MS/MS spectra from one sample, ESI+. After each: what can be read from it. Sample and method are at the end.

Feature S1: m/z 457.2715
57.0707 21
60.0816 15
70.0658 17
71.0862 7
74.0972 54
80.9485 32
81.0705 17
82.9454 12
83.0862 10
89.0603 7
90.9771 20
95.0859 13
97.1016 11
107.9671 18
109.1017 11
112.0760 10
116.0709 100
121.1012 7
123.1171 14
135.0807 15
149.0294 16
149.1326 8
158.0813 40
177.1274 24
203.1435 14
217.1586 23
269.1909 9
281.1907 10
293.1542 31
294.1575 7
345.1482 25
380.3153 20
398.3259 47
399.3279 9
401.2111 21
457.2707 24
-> Mass differences fit C4H8 to 401.2111. Fragments with one fitting formula: 149.1326 C11H17+, 135.0807 C9H11O+, 121.1012 C9H13+, 116.0709 C5H10NO2+, 112.0760 C6H10NO+, 109.1017 C8H13+, 97.1016 C7H13+, 95.0859 C7H11+, 89.0603 C4H9O2+, 83.0862 C6H11+, 81.0705 C6H9+, 74.0972 C4H12N+, 71.0862 C5H11+, 70.0658 C4H8N+, 60.0816 C3H10N+, 57.0707 C4H9+. Formula: undetermined. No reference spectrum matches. RT = 6.7 min

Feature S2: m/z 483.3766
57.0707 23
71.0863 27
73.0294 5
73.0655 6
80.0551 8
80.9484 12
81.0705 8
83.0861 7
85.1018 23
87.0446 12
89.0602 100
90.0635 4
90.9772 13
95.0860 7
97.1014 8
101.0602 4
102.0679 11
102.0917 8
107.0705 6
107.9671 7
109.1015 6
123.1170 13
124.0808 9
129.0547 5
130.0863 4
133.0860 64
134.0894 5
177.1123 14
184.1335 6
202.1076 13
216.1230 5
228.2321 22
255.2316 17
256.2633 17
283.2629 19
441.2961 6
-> Fragments with one fitting formula: 109.1015 C8H13+, 107.0705 C4H11O3+, 102.0917 C5H12NO+, 97.1014 C7H13+, 95.0860 C7H11+, 89.0602 C4H9O2+, 87.0446 C4H7O2+, 85.1018 C6H13+, 83.0861 C6H11+, 81.0705 C6H9+, 73.0655 C4H9O+, 71.0863 C5H11+, 57.0707 C4H9+. Formula: undetermined. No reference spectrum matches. RT = 6.7 min

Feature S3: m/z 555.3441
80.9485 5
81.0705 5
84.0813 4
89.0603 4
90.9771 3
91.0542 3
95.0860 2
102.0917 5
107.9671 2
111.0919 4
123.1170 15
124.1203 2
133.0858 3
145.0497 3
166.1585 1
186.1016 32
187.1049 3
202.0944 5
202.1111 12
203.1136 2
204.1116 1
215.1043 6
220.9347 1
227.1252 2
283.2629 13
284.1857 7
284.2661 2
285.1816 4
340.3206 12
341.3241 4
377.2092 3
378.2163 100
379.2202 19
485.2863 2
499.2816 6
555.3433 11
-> Fragments with one fitting formula: 102.0917 C5H12NO+. Formula: undetermined. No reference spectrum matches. RT = 6.8 min

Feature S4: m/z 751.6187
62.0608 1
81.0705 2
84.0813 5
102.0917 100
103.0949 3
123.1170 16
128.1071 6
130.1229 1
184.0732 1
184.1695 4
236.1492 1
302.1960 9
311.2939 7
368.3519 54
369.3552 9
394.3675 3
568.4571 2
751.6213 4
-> Fragments with one fitting formula: 102.0917 C5H12NO+, 84.0813 C5H10N+. Formula: undetermined. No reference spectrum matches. RT = 6.8 min

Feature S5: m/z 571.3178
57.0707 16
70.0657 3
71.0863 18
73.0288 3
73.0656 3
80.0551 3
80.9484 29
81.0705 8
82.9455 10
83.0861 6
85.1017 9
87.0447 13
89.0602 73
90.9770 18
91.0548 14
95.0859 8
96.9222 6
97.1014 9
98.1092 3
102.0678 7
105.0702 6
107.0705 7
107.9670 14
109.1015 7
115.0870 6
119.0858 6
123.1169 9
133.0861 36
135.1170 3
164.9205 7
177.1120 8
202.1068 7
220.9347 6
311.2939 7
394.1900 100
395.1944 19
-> Fragments with one fitting formula: 119.0858 C9H11+, 115.0870 C5H11N2O+, 109.1015 C8H13+, 107.0705 C4H11O3+, 105.0702 C8H9+, 97.1014 C7H13+, 95.0859 C7H11+, 91.0548 C7H7+, 89.0602 C4H9O2+, 87.0447 C4H7O2+, 85.1017 C6H13+, 83.0861 C6H11+, 81.0705 C6H9+, 71.0863 C5H11+, 57.0707 C4H9+. Formula: undetermined. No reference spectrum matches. RT = 6.8 min

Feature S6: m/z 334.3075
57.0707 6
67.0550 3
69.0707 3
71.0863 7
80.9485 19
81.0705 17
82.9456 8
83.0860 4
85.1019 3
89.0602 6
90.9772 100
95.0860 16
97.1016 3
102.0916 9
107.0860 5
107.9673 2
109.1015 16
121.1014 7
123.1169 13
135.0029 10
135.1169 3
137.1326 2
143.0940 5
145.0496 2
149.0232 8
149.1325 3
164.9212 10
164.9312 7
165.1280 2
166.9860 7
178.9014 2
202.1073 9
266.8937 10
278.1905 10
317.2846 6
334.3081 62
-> Fragments with one fitting formula: 121.1014 C9H13+, 109.1015 C8H13+, 107.0860 C8H11+, 102.0916 C5H12NO+, 95.0860 C7H11+, 89.0602 C4H9O2+, 81.0705 C6H9+, 71.0863 C5H11+, 57.0707 C4H9+. Formula: undetermined. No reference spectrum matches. RT = 6.8 min

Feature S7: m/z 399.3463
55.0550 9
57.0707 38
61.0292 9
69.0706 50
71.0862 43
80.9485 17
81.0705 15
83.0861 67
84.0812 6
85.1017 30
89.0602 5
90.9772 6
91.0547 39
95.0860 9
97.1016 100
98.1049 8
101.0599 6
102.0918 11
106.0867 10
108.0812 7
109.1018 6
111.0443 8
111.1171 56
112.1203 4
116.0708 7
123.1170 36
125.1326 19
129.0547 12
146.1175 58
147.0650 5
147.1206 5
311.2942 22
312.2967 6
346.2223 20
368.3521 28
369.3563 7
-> C24H47O4+; most likely C24H46O4 as [M+H]+. No structure assigned. RT = 6.8 min.
Peak assignments: m/z 55.0550 C4H7+; m/z 57.0707 C4H9+; m/z 61.0292 C2H5O2+; m/z 69.0706 C5H9+; m/z 71.0862 C5H11+; m/z 81.0705 C6H9+; m/z 83.0861 C6H11+; m/z 85.1017 C6H13+; m/z 91.0547 C7H7+; m/z 95.0860 C7H11+; m/z 97.1016 C7H13+; m/z 101.0599 C5H9O2+; m/z 109.1018 C8H13+; m/z 111.0443 C6H7O2+; m/z 111.1171 C8H15+; m/z 125.1326 C9H17+; m/z 129.0547 C6H9O3+; m/z 147.0650 C6H11O4+; m/z 311.2942 C20H39O2+ loss of C4H8O2

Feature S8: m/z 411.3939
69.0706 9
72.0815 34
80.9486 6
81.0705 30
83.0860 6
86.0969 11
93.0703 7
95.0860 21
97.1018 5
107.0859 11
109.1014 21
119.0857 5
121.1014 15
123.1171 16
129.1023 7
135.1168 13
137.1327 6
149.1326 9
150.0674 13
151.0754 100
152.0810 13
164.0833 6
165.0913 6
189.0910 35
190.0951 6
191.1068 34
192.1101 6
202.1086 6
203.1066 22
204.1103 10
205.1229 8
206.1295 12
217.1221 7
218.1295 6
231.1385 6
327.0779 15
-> Tentative formulas, best first: C25H51N2O2+ (score 0.58, explains 84%). Top candidate: [M+H]+ of C25H50N2O2. If C25H51N2O2+: main product ions: 165.0913 C10H13O2+, 151.0754 C9H11O2+, 149.1326 C11H17+, 137.1327 C10H17+, 135.1168 C10H15+, 129.1023 C6H13N2O+, 121.1014 C9H13+, 119.0857 C9H11+, 109.1014 C8H13+, 107.0859 C8H11+, 97.1018 C7H13+, 95.0860 C7H11+, 93.0703 C7H9+, 86.0969 C5H12N+, 83.0860 C6H11+, 81.0705 C6H9+, 72.0815 C4H10N+, 69.0706 C5H9+. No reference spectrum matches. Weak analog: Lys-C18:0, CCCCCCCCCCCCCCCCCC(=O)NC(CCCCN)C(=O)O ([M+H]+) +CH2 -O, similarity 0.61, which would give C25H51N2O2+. RT = 6.8 min

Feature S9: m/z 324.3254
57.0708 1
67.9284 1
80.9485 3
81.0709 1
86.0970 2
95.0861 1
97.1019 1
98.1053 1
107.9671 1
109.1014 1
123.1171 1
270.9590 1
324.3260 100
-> The ion is C21H42NO+. A better scan would help confirm this. RT = 6.8 min

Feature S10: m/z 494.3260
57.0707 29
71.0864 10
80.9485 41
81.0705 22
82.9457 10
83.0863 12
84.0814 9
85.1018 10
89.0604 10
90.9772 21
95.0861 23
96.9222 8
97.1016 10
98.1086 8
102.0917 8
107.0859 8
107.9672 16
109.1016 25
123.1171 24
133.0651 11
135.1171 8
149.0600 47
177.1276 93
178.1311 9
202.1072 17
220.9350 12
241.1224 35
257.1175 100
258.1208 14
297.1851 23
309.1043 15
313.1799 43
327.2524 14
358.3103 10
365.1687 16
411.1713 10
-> Tentative formulas, best first: C31H44NO4+ (score 0.75, explains 72%). If C31H44NO4+: main product ions: 358.3103 C24H40NO+, 313.1799 C20H25O3+, 297.1851 C20H25O2+, 257.1175 C16H17O3+, 241.1224 C16H17O2+, 202.1072 C9H16NO4+, 177.1276 C12H17O+, 149.0600 C9H9O2+, 135.1171 C10H15+, 133.0651 C9H9O+, 109.1016 C8H13+, 107.0859 C8H11+, 102.0917 C5H12NO+, 97.1016 C7H13+, 95.0861 C7H11+, 85.1018 C6H13+, 84.0814 C5H10N+, 83.0863 C6H11+, 81.0705 C6H9+, 71.0864 C5H11+, 57.0707 C4H9+. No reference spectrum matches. RT = 6.8 min

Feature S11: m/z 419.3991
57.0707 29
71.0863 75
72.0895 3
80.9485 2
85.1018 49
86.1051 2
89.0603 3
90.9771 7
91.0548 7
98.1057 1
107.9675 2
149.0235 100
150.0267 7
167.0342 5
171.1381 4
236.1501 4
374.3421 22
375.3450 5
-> Mass differences fit C2H7N to 374.3421. Fragments with one fitting formula: 91.0548 C7H7+, 85.1018 C6H13+, 71.0863 C5H11+, 57.0707 C4H9+. Formula: undetermined. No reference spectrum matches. RT = 6.8 min

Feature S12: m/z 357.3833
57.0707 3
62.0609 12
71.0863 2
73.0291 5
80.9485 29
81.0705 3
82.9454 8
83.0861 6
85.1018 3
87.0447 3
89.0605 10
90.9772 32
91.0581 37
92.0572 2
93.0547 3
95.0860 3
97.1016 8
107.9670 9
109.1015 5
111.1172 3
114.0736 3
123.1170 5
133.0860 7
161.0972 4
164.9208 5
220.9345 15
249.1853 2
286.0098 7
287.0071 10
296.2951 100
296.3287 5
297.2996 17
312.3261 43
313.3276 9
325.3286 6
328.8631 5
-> Mass differences fit C2H7N to 312.3261. Fragments with one fitting formula: 97.1016 C7H13+, 89.0605 C4H9O2+, 83.0861 C6H11+, 73.0291 C3H5O2+, 62.0609 C2H8NO+. Formula: undetermined. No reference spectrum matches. RT = 6.8 min

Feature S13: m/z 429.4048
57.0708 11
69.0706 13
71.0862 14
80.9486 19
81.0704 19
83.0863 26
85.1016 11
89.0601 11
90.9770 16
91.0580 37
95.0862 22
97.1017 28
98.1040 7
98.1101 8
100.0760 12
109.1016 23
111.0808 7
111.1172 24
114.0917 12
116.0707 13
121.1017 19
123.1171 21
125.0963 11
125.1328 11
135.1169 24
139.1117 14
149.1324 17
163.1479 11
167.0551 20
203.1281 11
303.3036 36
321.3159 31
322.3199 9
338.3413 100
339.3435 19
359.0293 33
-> Tentative composition C25H53N2O3+. A better scan would help confirm this. RT = 6.8 min.
Peak assignments: m/z 57.0708 C4H9+; m/z 69.0706 C5H9+; m/z 71.0862 C5H11+; m/z 81.0704 C6H9+; m/z 83.0863 C6H11+; m/z 85.1016 C6H13+; m/z 95.0862 C7H11+; m/z 97.1017 C7H13+; m/z 100.0760 C5H10NO+; m/z 109.1016 C8H13+; m/z 111.0808 C7H11O+; m/z 111.1172 C8H15+; m/z 114.0917 C6H12NO+; m/z 116.0707 C5H10NO2+; m/z 121.1017 C9H13+; m/z 125.0963 C8H13O+; m/z 125.1328 C9H17+; m/z 135.1169 C10H15+; m/z 139.1117 C9H15O+; m/z 149.1324 C11H17+; m/z 163.1479 C12H19+; m/z 321.3159 C22H41O+; m/z 338.3413 C22H44NO+ loss of C3H9NO2

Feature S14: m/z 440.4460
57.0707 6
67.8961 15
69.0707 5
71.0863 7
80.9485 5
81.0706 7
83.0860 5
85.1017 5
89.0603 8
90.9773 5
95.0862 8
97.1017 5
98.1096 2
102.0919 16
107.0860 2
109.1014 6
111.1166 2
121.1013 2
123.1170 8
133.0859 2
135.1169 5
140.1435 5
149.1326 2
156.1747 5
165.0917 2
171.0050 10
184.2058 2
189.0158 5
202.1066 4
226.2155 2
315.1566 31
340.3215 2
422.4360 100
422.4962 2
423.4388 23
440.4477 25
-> Tentative composition C28H58NO2+. RT = 6.8 min.
Peak assignments: m/z 57.0707 C4H9+; m/z 69.0707 C5H9+; m/z 71.0863 C5H11+; m/z 81.0706 C6H9+; m/z 83.0860 C6H11+; m/z 85.1017 C6H13+; m/z 95.0862 C7H11+; m/z 97.1017 C7H13+; m/z 102.0919 C5H12NO+; m/z 109.1014 C8H13+; m/z 135.1169 C10H15+; m/z 140.1435 C9H18N+; m/z 156.1747 C10H22N+; m/z 422.4360 C28H56NO+ loss of H2O; m/z 440.4477 C28H58NO2+ (precursor)

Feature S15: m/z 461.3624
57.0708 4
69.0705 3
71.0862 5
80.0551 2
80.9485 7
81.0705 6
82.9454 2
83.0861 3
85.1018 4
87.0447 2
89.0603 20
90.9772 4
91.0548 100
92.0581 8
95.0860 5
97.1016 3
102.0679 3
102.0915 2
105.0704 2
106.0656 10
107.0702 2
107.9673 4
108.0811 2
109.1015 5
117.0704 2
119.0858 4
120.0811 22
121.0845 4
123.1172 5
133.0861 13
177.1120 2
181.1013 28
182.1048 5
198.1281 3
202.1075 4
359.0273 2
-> Fragments with one fitting formula: 120.0811 C8H10N+, 106.0656 C7H8N+, 95.0860 C7H11+, 91.0548 C7H7+, 89.0603 C4H9O2+, 81.0705 C6H9+. Formula: undetermined. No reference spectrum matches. RT = 6.8 min

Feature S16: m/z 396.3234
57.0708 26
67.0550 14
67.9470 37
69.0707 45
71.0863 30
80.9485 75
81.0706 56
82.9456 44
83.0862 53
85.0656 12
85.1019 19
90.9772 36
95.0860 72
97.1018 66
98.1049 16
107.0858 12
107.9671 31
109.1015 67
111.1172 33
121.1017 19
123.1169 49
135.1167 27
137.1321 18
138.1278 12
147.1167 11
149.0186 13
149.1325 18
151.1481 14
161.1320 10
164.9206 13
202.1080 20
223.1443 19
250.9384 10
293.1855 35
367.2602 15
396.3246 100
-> The ion is C25H43NNaO+. Class: Fatty Acyls. This ion alone may not settle the call. RT = 6.8 min.
Peak assignments: m/z 57.0708 C4H9+; m/z 67.0550 C5H7+; m/z 69.0707 C5H9+; m/z 71.0863 C5H11+; m/z 81.0706 C6H9+; m/z 83.0862 C6H11+; m/z 85.0656 C5H9O+; m/z 85.1019 C6H13+; m/z 95.0860 C7H11+; m/z 97.1018 C7H13+; m/z 107.0858 C8H11+; m/z 109.1015 C8H13+; m/z 111.1172 C8H15+; m/z 121.1017 C9H13+; m/z 135.1167 C10H15+; m/z 137.1321 C10H17+; m/z 138.1278 C9H16N+; m/z 147.1167 C11H15+; m/z 149.1325 C11H17+; m/z 151.1481 C11H19+; m/z 161.1320 C12H17+; m/z 396.3246 C25H43NNaO+ (precursor)

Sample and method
Source: Mus musculus
Acquired on: Q Exactive Plus
Run details: strain: Neuro-2a; material: cells; dose: 0; treatment: untreated control
Data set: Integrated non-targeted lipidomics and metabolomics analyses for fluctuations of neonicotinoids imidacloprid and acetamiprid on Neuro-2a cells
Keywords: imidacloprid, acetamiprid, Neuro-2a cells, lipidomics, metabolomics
